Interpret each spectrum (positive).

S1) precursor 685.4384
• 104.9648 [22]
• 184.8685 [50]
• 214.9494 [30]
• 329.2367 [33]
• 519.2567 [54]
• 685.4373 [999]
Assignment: Ion formula probably C42H63NaO4P+. This ion alone may not settle the call. It comes off at 384 s.

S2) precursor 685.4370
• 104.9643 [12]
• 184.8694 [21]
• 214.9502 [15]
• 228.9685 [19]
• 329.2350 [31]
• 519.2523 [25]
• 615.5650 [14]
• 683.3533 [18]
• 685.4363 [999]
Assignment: Composition C42H63NaO4P+; not identified further. This ion alone may not settle the call. It comes off at 386 s.

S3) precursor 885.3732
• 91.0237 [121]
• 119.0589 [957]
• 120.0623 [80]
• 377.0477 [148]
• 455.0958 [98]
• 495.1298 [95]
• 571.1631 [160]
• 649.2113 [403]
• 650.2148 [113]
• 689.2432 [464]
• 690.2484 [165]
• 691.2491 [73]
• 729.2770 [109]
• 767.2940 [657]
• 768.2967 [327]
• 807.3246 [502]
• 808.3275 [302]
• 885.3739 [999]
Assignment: Ion formula probably C42H61O20+. This ion alone may not settle the call. (p = 0.59). It comes off at 387 s.
Peak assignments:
  m/z 455.0958 C23H19O10+
  m/z 571.1631 C25H31O15+
  m/z 649.2113 C31H37O15+
  m/z 807.3246 C36H55O20+
  m/z 885.3739 C42H61O20+ (precursor)

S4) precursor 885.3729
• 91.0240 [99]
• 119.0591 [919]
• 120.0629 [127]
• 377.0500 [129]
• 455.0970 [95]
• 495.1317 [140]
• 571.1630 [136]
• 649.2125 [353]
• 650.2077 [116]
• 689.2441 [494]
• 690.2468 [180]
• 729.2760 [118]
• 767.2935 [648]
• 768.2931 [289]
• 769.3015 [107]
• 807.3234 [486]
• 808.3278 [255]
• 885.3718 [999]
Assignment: Ion formula probably C42H61O20+. This ion alone may not settle the call. It comes off at 390 s.

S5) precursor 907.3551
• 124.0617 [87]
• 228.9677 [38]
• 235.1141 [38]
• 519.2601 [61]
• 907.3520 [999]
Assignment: Ion formula probably C42H60NaO20+. A better scan would help confirm this. It comes off at 392 s.

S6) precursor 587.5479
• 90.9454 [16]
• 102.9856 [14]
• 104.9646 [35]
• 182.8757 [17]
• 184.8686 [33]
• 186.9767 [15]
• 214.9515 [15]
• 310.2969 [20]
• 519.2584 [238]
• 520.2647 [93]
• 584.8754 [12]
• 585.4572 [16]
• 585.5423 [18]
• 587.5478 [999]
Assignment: Likely inorganic or metal-containing ion. A better scan would help confirm this. (p = 0.78). It comes off at 408 s.

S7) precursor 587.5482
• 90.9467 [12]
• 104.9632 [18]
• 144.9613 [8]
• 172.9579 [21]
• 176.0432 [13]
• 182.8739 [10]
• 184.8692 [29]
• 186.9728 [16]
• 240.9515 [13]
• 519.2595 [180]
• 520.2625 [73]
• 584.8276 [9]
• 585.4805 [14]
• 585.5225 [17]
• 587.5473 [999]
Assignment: Likely inorganic or metal-containing ion. A better scan would help confirm this. (p = 0.78). It comes off at 411 s.

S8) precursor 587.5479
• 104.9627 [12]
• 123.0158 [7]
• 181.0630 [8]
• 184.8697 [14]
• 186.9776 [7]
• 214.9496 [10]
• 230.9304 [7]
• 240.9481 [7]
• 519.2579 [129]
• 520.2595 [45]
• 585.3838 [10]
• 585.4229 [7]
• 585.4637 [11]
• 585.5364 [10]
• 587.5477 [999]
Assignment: Likely inorganic or metal-containing ion. A better scan would help confirm this. (p = 0.78). It comes off at 413 s.

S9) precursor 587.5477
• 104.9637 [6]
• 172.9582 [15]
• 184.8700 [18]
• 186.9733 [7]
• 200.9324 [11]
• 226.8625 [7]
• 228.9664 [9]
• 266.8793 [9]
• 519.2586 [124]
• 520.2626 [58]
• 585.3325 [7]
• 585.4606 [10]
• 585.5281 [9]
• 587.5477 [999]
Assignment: Likely inorganic or metal-containing ion. A better scan would help confirm this. (p = 0.78). It comes off at 414 s.

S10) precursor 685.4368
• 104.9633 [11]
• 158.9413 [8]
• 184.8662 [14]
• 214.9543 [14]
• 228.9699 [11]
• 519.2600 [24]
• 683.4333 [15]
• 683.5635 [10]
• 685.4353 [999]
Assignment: Ion formula probably C42H63NaO4P+. This ion alone may not settle the call. It comes off at 415 s.

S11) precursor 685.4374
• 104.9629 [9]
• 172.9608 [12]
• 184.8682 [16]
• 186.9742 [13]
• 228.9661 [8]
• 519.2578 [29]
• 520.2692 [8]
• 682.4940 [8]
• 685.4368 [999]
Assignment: Ion formula probably C42H63NaO4P+. This ion alone may not settle the call. It comes off at 416 s.

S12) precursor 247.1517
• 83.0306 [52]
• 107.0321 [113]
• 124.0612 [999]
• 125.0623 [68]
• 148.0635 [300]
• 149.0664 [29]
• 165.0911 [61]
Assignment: Formula: undetermined. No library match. It comes off at 416 s.

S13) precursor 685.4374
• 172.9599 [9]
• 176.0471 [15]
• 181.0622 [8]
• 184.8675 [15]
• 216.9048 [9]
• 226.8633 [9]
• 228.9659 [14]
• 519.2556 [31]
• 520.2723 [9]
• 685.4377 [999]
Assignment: Composition C42H63NaO4P+; not identified further. This ion alone may not settle the call. It comes off at 417 s.

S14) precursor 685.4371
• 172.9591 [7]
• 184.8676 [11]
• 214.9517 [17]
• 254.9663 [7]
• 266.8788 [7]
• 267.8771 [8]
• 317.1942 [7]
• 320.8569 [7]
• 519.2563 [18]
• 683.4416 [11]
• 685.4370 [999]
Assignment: Composition C42H63NaO4P+; not identified further. This ion alone may not settle the call. It comes off at 419 s.

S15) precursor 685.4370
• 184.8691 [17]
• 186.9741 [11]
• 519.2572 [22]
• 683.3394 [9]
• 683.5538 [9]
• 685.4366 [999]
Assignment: Composition C42H63NaO4P+; not identified further. This ion alone may not settle the call. It comes off at 421 s.

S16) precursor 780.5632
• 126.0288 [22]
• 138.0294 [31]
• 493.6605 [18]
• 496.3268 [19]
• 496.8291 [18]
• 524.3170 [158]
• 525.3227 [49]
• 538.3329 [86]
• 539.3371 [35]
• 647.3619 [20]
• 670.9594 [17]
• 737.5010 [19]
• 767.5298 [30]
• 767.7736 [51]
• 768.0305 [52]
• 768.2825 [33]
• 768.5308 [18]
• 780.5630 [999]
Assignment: By mass alone: 138.0294 C5H4N3O2+. Formula: undetermined. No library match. It comes off at 457 s.

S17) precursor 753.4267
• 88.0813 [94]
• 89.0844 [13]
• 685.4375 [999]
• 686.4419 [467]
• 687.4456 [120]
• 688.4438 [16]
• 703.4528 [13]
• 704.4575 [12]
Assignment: Formula candidates: C40H67O9P2+, score 0.09. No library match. It comes off at 492 s.

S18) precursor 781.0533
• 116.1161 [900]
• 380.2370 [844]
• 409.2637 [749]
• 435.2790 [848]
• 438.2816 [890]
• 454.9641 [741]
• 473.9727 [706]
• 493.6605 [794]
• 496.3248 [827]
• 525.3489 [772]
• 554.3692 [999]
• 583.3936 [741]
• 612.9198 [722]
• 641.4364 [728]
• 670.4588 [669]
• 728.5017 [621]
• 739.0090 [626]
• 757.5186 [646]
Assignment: Ion formula probably C34H21O22+. A better scan would help confirm this. Much of the strong signal is not assigned to this ion. It comes off at 519 s.

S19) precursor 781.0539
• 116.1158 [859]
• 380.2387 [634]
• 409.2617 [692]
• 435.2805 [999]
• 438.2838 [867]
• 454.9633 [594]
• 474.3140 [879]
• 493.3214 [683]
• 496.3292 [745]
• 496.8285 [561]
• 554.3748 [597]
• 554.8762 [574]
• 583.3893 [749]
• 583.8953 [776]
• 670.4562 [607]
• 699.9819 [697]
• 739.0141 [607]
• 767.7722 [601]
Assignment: Ion formula probably C34H21O22+. A better scan would help confirm this. Much of the strong signal is not assigned to this ion. It comes off at 520 s.

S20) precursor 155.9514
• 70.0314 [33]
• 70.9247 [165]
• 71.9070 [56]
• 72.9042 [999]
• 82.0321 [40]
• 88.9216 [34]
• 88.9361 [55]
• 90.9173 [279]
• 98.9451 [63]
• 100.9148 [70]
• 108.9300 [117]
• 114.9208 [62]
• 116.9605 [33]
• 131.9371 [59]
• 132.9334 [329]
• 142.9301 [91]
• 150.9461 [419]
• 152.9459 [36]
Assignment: Likely inorganic or metal-containing ion. (p = 0.80). It comes off at 560 s.

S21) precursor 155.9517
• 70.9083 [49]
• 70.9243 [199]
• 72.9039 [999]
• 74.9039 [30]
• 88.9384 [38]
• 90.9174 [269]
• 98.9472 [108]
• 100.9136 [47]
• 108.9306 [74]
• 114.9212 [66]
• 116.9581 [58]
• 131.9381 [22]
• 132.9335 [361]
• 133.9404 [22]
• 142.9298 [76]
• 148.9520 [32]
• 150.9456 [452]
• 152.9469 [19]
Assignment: Likely inorganic or metal-containing ion. (p = 0.80). It comes off at 561 s.

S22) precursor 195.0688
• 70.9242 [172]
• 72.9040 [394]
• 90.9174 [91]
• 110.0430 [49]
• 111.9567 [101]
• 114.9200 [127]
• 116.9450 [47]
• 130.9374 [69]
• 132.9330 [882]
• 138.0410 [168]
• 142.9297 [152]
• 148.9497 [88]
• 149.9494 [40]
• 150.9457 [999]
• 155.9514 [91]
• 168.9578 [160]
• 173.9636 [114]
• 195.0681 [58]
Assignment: Likely inorganic or metal-containing ion. (p = 0.80). It comes off at 562 s.

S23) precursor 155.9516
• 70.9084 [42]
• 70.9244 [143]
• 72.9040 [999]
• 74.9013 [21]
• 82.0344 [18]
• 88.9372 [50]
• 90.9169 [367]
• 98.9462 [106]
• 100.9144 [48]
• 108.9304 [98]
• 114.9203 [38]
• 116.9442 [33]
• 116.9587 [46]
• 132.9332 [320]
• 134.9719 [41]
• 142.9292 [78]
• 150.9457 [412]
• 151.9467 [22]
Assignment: Likely inorganic or metal-containing ion. (p = 0.80). It comes off at 564 s.

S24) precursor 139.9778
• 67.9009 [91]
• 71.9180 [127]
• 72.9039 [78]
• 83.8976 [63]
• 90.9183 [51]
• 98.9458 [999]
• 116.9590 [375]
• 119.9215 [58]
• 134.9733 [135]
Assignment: Likely inorganic or metal-containing ion. (p = 0.80). It comes off at 568 s.

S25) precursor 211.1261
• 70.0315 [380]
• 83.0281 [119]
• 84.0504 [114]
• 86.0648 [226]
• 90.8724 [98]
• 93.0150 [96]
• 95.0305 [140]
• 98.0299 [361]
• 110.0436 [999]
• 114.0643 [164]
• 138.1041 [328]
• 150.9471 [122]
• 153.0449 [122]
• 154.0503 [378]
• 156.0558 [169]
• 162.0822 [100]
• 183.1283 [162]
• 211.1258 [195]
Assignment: Formula: undetermined. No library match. It comes off at 570 s.

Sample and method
Organism: Paenibacillus
Mass spectrometer: impact HD
Medium: Nutrient Broth
Time: 48 h
Material: bacterial culture extract
Study: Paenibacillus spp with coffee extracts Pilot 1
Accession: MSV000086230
